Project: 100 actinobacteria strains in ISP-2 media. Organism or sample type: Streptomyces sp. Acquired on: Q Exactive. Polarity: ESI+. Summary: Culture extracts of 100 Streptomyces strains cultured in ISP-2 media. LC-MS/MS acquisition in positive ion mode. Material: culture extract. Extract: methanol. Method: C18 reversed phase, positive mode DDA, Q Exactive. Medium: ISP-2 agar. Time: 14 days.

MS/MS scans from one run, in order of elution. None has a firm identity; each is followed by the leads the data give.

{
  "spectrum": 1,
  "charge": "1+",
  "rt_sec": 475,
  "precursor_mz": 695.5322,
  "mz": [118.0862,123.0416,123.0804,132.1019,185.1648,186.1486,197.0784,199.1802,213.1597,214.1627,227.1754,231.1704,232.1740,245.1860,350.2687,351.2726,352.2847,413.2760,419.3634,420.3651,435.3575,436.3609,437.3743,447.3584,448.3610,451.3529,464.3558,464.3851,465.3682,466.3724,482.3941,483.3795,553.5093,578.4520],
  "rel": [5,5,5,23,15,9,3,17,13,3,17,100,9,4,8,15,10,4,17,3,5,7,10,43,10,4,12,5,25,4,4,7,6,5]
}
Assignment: Small ions: 132.1019 C6H14NO2+. Formula candidates: C36H76N2O8P+ 0.21.

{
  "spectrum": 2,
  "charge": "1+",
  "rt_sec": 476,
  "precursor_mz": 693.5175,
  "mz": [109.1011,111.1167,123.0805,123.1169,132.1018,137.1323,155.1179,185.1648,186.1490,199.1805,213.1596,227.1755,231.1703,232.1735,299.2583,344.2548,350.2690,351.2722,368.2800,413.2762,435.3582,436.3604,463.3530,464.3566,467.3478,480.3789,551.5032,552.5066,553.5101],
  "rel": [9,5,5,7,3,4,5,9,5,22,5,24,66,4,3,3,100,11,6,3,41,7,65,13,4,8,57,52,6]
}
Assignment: Small ions: 123.1169 C9H15+, 109.1011 C8H13+.

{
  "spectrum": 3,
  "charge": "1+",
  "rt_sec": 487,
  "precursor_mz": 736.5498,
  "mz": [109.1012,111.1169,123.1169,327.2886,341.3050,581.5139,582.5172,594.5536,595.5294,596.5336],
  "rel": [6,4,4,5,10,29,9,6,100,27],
  "ann": ["C8H13+","C8H15+","C9H15+","C20H39O3+","C21H41O3+","C36H69O5+","","","C37H71O5+",""]
}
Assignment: Best ion formula, uncertain: C39H79NO9P+. Class: Glycerophospholipids. (p = 0.74)

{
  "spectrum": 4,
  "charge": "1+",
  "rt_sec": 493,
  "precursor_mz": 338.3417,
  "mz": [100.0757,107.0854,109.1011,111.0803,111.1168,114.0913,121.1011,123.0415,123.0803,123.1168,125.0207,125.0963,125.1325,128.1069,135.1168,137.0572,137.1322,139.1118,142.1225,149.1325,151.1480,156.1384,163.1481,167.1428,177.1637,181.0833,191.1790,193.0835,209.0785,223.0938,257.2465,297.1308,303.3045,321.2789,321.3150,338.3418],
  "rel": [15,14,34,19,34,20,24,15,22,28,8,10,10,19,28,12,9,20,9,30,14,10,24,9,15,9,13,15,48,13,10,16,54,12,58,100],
  "ann": ["C5H10NO+","C8H11+","C8H13+","C7H11O+","C8H15+","C6H12NO+","C9H13+","","","C9H15+","","C8H13O+","C9H17+","C7H14NO+","C10H15+","","C10H17+","C9H15O+","C8H16NO+","C11H17+","C11H19+","C9H18NO+","C12H19+","C11H19O+","C13H21+","","","","","","","","C22H39+ loss of H2O + NH3","","C22H41O+ loss of NH3","precursor"]
}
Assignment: Tentatively the lipid FA 22:1 amide (C22H43NO, [M+H]+). (p = 0.58)

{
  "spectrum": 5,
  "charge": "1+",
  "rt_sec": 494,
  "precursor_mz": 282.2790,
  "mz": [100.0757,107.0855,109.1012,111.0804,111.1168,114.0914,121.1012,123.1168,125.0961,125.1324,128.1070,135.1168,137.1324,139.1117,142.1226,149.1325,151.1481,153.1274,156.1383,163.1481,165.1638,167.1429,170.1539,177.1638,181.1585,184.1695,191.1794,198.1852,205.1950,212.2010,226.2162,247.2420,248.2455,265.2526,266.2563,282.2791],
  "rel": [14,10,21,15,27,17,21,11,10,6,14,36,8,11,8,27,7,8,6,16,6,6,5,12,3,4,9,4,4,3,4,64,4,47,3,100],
  "ann": ["C5H10NO+","C8H11+","C8H13+","C7H11O+","C8H15+","C6H12NO+","C9H13+","C9H15+","C8H13O+","C9H17+","C7H14NO+","C10H15+","C10H17+","C9H15O+","C8H16NO+","C11H17+","C11H19+","C10H17O+","C9H18NO+","","C12H21+","C11H19O+","C10H20NO+","","C12H21O+","C11H22NO+ loss of C7H14","","C12H24NO+ loss of C6H12","C15H25+ loss of C3H11NO","C13H26NO+ loss of C5H10","C14H28NO+ loss of C4H8","C18H31+ loss of H2O + NH3","","C18H33O+ loss of NH3","","precursor"]
}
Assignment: Tentatively the lipid FA 18:1 amide (C18H35NO, [M+H]+). (p = 0.52)

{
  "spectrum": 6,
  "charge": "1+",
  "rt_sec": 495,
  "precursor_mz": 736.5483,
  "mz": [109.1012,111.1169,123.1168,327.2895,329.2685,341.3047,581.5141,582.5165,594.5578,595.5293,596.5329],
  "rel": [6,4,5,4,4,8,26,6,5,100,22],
  "ann": ["C8H13+","C8H15+","C9H15+","","","C21H41O3+","C36H69O5+","","","C37H71O5+",""]
}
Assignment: Best ion formula, uncertain: C39H79NO9P+. (p = 0.74)

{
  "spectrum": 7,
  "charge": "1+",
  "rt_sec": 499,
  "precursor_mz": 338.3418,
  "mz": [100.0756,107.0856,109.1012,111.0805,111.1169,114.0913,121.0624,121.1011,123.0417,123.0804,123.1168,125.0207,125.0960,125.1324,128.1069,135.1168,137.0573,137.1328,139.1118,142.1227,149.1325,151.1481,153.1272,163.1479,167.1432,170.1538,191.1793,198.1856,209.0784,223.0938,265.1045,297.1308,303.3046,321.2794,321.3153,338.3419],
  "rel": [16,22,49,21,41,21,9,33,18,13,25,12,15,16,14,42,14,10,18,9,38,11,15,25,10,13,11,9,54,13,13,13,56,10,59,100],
  "ann": ["C5H10NO+","C8H11+","C8H13+","C7H11O+","C8H15+","C6H12NO+","","C9H13+","","","C9H15+","","C8H13O+","C9H17+","C7H14NO+","C10H15+","","C10H17+","C9H15O+","C8H16NO+","C11H17+","C11H19+","C10H17O+","C12H19+","C11H19O+","C10H20NO+","","C12H24NO+","","","","","C22H39+ loss of H2O + NH3","","C22H41O+ loss of NH3","precursor"]
}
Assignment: Tentatively the lipid FA 22:1 amide (C22H43NO, [M+H]+). (p = 0.59)

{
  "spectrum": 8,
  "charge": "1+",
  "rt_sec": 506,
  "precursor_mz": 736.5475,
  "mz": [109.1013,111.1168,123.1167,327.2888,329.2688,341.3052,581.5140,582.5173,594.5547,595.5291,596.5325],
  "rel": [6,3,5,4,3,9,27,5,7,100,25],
  "ann": ["C8H13+","","C9H15+","C20H39O3+","","C21H41O3+","C36H69O5+","","","C37H71O5+",""]
}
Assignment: Best ion formula, uncertain: C39H79NO9P+. (p = 0.74)
